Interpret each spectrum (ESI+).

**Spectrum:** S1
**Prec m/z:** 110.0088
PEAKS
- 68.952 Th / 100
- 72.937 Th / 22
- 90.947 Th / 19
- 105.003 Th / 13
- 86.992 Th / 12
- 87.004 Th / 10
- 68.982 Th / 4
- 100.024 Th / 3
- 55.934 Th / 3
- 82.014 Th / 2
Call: Reads as magnesium adduct ion (MgC3H4NO2+). A better scan would help confirm this. RT = 0.7 min

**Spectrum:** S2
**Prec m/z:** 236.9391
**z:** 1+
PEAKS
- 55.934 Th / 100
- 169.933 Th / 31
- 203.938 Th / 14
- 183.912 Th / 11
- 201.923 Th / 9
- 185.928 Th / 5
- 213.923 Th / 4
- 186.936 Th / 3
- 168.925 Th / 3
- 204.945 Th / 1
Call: Reads as inorganic or metal-containing ion. RT = 0.8 min

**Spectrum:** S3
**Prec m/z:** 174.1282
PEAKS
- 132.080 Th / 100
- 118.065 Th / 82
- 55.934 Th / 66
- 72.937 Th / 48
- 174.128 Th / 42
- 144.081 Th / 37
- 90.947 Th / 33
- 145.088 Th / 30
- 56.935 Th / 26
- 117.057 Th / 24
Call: C12H16N+; most likely C12H15N as [M+H]+. No structure assigned. RT = 0.8 min.
Peak assignments: 117.057 C8H7N+•; 118.065 C8H8N+; 132.080 C9H10N+; 144.081 C10H10N+; 145.088 C10H11N+•; 174.128 C12H16N+ precursor
Chance of each structure for C12H15N [M+H]+: 2,2,4-Trimethyl-1,2-dihydroquinoline, CC1=CC(C)(C)Nc2ccccc21: 0.45; 2,2,3-trimethyl-1H-quinoline, CC1=Cc2ccccc2NC1(C)C: 0.06; not listed: 0.49

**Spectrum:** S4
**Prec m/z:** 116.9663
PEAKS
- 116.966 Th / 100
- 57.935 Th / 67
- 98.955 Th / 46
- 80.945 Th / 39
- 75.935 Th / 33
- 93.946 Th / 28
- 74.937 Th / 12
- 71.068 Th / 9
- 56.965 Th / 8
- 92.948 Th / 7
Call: Reads as inorganic or metal-containing ion. RT = 0.8 min

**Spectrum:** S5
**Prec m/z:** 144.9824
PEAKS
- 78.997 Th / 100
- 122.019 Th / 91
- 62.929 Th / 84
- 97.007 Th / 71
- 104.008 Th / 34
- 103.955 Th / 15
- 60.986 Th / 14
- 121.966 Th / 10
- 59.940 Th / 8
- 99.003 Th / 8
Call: Reads as inorganic or metal-containing ion. RT = 0.7 min

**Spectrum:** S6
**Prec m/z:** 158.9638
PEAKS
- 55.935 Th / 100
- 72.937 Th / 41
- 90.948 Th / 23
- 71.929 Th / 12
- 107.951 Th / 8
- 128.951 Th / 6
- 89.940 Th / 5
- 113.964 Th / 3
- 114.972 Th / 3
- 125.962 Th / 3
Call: Reads as inorganic or metal-containing ion. RT = 0.8 min

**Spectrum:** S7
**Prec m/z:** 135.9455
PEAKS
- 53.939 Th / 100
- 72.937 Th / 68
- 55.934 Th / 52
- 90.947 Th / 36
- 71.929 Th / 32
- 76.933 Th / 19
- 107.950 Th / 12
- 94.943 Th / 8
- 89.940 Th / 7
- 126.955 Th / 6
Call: Reads as inorganic or metal-containing ion. RT = 0.9 min

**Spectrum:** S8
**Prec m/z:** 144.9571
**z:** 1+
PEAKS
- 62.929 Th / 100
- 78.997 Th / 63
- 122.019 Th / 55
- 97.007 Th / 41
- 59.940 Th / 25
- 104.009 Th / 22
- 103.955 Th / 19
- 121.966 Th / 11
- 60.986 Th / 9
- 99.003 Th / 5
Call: Reads as inorganic or metal-containing ion. A better scan would help confirm this. RT = 0.7 min

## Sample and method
Method: Orbitrap ID-X, LC-MS/MS
Run type: standard
Project: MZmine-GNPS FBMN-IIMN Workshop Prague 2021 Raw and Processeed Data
